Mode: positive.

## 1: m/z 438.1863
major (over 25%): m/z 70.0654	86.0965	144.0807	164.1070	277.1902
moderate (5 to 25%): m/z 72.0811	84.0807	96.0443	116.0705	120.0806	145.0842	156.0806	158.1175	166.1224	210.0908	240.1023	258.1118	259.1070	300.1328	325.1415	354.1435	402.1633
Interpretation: Ion formula probably C20H28N3O8+. This scan alone may not settle the call. (p = 0.65). It comes off at 1.1 min.
Peak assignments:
m/z 354.1435 C19H20N3O4+ (loss of CH8O4)
m/z 325.1415 C18H19N3O3+•
m/z 300.1328 C13H20N2O6+•
m/z 277.1902 C16H25N2O2+
m/z 259.1070 C14H15N2O3+
m/z 258.1118 C15H16NO3+
m/z 240.1023 C15H14NO2+
m/z 210.0908 C14H12NO+
m/z 166.1224 C10H16NO+
m/z 164.1070 C10H14NO+
m/z 158.1175 C8H16NO2+
m/z 156.0806 C11H10N+
m/z 144.0807 C10H10N+
m/z 120.0806 C8H10N+
m/z 116.0705 C5H10NO2+
m/z 96.0443 C5H6NO+
m/z 86.0965 C5H12N+
m/z 84.0807 C5H10N+
m/z 72.0811 C4H10N+
m/z 70.0654 C4H8N+

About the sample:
Species: Homo sapiens
Acquired on: Q Exactive
Study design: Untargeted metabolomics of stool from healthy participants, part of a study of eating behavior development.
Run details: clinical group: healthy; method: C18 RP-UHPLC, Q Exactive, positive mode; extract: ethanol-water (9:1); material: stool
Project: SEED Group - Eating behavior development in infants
